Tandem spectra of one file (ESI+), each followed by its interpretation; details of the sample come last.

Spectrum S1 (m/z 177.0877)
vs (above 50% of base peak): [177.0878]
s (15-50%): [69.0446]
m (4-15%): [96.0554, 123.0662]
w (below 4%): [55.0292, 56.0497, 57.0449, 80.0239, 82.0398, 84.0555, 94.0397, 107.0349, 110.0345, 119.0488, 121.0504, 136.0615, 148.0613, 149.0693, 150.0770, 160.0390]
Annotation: Likely formula C7H8N6 ([M+H]+, ion C7H9N6+). Estimated probability 0.75. Eluted at 4.4 min.
Fragment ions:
  55.0292 C2H3N2+
  56.0497 C3H6N+
  57.0449 C2H5N2+
  69.0446 C3H5N2+
  80.0239 C3H2N3+
  82.0398 C3H4N3+
  84.0555 C3H6N3+
  94.0397 C4H4N3+
  96.0554 C4H6N3+
  121.0504 C5H5N4+
  123.0662 C5H7N4+
  136.0615 C5H6N5+
  148.0613 C6H6N5+
  150.0770 C6H8N5+
  177.0878 C7H9N6+ (precursor)

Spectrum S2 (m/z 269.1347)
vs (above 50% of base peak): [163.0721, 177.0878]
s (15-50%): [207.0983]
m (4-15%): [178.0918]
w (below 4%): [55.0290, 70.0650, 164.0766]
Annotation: No annotation. Eluted at 4.4 min.

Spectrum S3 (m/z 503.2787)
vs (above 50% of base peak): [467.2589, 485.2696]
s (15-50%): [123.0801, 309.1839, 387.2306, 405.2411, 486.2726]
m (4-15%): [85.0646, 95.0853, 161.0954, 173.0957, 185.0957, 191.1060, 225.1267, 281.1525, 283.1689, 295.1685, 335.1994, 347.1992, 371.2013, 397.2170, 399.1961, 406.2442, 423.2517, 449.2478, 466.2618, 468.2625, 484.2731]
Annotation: Losses from the precursor: H2O to 485.2696, 2 H2O to 467.2589. Fragments with one fitting formula: 123.0801 C8H11O+, 95.0853 C7H11+, 85.0646 C5H9O+. Ranked ion formulas (unconfirmed): C29H40FO6+ 0.09. Eluted at 4.4 min.

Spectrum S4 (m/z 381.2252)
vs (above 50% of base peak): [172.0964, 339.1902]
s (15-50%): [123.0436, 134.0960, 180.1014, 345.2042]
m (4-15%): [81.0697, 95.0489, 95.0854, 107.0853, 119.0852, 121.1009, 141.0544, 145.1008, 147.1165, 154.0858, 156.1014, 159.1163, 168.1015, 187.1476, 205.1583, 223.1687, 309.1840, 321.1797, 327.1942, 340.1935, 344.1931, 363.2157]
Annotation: Likely formula C21H32O6 ([M+H]+, ion C21H33O6+). Much of the strong signal is not assigned to this ion. Eluted at 4.4 min.

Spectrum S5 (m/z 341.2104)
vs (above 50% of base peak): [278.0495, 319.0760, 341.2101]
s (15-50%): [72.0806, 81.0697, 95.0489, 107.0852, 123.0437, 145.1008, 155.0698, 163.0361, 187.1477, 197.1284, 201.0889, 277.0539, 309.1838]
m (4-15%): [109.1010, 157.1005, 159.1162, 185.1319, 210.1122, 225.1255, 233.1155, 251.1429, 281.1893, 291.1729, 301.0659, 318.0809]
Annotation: The ion is C22H29O3+. Eluted at 4.4 min.

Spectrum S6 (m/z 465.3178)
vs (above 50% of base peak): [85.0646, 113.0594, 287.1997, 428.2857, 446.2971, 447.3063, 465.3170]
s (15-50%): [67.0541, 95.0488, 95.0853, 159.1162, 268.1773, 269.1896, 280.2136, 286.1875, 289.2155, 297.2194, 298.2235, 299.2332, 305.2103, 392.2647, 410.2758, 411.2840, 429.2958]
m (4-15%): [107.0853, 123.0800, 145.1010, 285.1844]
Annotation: Losses from the precursor: H2O to 447.3063. Fragments with one fitting formula: 159.1162 C12H15+, 145.1010 C11H13+, 123.0800 C8H11O+, 113.0594 C6H9O2+, 107.0853 C8H11+, 95.0853 C7H11+, 95.0488 C6H7O+, 85.0646 C5H9O+, 67.0541 C5H7+. Eluted at 4.4 min.

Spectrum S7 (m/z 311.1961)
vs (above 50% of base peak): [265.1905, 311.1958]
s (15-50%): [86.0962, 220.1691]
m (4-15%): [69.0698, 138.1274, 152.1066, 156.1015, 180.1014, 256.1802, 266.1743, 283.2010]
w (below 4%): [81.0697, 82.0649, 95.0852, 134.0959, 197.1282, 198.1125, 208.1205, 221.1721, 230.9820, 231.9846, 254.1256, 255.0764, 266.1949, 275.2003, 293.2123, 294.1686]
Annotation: Ion formula probably C16H27N2O4+. A better scan would help confirm this. Estimated probability 0.71. Eluted at 4.4 min.
Fragment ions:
  69.0698 C5H9+
  86.0962 C5H12N+
  134.0959 C9H12N+
  138.1274 C9H16N+
  152.1066 C9H14NO+
  156.1015 C8H14NO2+
  180.1014 C10H14NO2+
  197.1282 C10H17N2O2+
  198.1125 C10H16NO3+
  220.1691 C14H22NO+
  265.1905 C15H25N2O2+
  266.1743 C15H24NO3+
  283.2010 C15H27N2O3+
  311.1958 C16H27N2O4+ (precursor)

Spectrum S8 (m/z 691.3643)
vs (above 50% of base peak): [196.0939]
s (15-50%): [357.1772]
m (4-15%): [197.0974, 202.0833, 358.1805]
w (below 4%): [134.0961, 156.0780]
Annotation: Ion formula probably C36H52N4NaO8+. Likely class: Carboxylic acids and derivatives. Estimated probability 0.67. Eluted at 4.4 min.
Fragment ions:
  196.0939 C8H15NNaO3+
  202.0833 C10H13NNaO2+
Structure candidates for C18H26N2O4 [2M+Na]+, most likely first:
  Simplicilliumtide H, CCC(C)C(NC(C)=O)C(=O)N(C)C(Cc1ccccc1)C(=O)O: 0.17
  CC(=O)NC(CC(C)C)C(=O)N(C)C(Cc1ccccc1)C(=O)O (in silico): 0.10
  CC(NC(=O)C(C)(C)C)C(=O)N(C)C(Cc1ccccc1)C(=O)O: 0.05
  not listed: 0.68

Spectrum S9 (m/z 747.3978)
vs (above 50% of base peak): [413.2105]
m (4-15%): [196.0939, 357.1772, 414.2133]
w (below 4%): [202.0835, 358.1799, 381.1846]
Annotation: Ranked ion formulas (unconfirmed): C46H55N2O7+ 0.17. Eluted at 4.4 min.

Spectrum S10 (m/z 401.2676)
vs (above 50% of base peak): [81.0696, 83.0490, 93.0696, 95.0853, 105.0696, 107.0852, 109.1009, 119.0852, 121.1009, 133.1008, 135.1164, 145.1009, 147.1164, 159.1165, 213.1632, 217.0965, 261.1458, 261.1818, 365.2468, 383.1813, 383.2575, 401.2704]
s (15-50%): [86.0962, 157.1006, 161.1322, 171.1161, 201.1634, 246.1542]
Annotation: Losses from the precursor: H2O to 383.2575, 2 H2O to 365.2468. Fragments with one fitting formula: 171.1161 C13H15+, 161.1322 C12H17+, 159.1165 C12H15+, 157.1006 C12H13+, 147.1164 C11H15+, 145.1009 C11H13+, 135.1164 C10H15+, 133.1008 C10H13+, 121.1009 C9H13+, 119.0852 C9H11+, 109.1009 C8H13+, 107.0852 C8H11+, 105.0696 C8H9+, 95.0853 C7H11+, 93.0696 C7H9+, 86.0962 C5H12N+, 83.0490 C5H7O+, 81.0696 C6H9+. Often a marker: 86.0962 (leucine or isoleucine immonium); isomers are possible. Eluted at 4.4 min.

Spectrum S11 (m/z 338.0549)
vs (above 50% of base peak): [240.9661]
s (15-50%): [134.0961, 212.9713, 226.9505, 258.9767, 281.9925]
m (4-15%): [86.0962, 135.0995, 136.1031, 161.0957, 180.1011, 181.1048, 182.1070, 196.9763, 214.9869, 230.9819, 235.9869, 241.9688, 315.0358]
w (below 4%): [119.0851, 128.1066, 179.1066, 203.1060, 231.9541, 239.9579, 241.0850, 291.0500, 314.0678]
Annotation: Reads as inorganic or metal-containing ion. A better scan would help confirm this. Estimated probability 0.78. Eluted at 4.5 min.

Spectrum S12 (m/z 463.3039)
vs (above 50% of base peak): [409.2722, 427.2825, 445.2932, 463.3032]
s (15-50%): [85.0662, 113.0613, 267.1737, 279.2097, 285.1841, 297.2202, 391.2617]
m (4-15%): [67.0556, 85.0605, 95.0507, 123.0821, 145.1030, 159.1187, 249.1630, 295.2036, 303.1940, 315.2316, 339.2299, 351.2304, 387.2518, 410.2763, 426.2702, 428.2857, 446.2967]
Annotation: Likely formula C27H42O6 ([M+H]+, ion C27H43O6+). Likely class: Steroids and steroid derivatives. Estimated probability 0.80. Eluted at 4.5 min.
Fragment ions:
  249.1630 C19H21+
  285.1841 C19H25O2+
  297.2202 C21H29O+
  303.1940 C19H27O3+
  315.2316 C21H31O2+
  351.2304 C24H31O2+
  387.2518 C24H35O4+
  391.2617 C27H35O2+
  409.2722 C27H37O3+
  427.2825 C27H39O4+
  445.2932 C27H41O5+
  463.3032 C27H43O6+ (precursor)

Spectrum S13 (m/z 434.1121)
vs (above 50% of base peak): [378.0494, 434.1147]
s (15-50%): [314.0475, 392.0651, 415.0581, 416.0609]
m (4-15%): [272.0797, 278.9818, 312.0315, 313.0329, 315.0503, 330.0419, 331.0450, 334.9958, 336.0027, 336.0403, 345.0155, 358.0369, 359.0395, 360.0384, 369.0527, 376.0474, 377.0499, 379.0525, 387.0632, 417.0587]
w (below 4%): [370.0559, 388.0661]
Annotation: Losses from the precursor: C3H6 to 392.0651, C4H8 to 378.0494. Eluted at 4.5 min.

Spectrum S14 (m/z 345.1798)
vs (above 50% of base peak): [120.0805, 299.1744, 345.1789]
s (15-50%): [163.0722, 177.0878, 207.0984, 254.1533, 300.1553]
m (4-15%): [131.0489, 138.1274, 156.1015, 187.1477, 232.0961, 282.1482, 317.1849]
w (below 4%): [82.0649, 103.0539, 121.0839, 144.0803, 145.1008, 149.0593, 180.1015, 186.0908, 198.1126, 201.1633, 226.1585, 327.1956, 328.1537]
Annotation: Likely formula C19H24N2O4 ([M+H]+, ion C19H25N2O4+). Estimated probability 0.75. Eluted at 4.5 min.
Fragment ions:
  120.0805 C8H10N+
  131.0489 C9H7O+
  138.1274 C9H16N+
  145.1008 C11H13+
  149.0593 C9H9O2+
  156.1015 C8H14NO2+
  186.0908 C12H12NO+
  187.1477 C14H19+
  201.1633 C15H21+
  232.0961 C13H14NO3+
  254.1533 C17H20NO+
  282.1482 C18H20NO2+
  299.1744 C18H23N2O2+
  317.1849 C18H25N2O3+
  345.1789 C19H25N2O4+ (precursor)

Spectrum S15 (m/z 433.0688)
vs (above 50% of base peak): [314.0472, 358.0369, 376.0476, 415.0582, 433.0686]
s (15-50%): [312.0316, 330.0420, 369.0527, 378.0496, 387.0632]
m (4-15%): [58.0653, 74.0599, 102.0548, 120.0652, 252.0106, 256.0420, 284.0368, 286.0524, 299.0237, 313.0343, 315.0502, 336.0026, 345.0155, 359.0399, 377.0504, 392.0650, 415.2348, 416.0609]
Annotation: Probably not a sample metabolite as such: iron adduct ion, FeC18H21N2O7+. Estimated probability 0.57. Eluted at 4.5 min.

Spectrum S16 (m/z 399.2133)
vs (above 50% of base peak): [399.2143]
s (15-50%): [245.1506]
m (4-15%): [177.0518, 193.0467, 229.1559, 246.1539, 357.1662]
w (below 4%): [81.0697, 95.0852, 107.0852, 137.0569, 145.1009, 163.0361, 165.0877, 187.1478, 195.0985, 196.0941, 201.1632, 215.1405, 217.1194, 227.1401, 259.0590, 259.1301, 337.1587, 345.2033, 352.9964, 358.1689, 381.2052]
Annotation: Likely formula C22H32O5 ([M+Na]+, ion C22H32NaO5+). Estimated probability 0.89. Eluted at 4.5 min.
Fragment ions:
  177.0518 C8H10NaO3+
  193.0467 C8H10NaO4+
  215.1405 C13H20NaO+
  217.1194 C12H18NaO2+
  227.1401 C14H20NaO+
  229.1559 C14H22NaO+
  245.1506 C14H22NaO2+
  357.1662 C19H26NaO5+
  399.2143 C22H32NaO5+ (precursor)

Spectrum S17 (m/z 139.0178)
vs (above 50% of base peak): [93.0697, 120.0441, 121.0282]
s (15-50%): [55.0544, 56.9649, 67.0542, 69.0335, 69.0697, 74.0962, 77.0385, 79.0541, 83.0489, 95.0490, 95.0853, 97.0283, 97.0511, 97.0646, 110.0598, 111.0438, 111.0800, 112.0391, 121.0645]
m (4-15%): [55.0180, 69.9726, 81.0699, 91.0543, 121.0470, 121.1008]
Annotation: Probably not a sample metabolite as such: calcium adduct ion, CaC4H7N2O+. A better scan would help confirm this. Estimated probability 0.77. Eluted at 4.5 min.

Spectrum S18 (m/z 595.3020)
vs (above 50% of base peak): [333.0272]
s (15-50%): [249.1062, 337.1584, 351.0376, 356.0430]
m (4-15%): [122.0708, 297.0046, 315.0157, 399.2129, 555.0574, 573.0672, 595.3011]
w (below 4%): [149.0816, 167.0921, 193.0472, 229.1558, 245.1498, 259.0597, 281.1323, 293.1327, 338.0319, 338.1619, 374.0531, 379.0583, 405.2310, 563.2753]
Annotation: Ion formula probably C36H44NaO6+. This ion alone may not settle the call. Much of the strong signal is not assigned to this ion. Eluted at 4.5 min.

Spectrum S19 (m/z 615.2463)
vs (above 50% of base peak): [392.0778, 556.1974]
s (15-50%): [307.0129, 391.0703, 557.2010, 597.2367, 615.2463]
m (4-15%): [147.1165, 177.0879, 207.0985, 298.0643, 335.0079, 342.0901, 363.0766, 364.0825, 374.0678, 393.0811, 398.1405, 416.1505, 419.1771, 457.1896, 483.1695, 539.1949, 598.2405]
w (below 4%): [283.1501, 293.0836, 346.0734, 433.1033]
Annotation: Losses from the precursor: H2O to 597.2367. Fragments with one fitting formula: 147.1165 C11H15+. Eluted at 4.5 min.

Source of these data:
Organism or sample type: Alternaria
Instrument: Q Exactive
Material: fungal culture extract
Time: 3 weeks
Method: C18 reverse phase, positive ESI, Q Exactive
Extract: ethyl acetate
Data set: Chemical and Genetic Fungal Diversity
Tags: LCMS, ALTERNARIA
Accession: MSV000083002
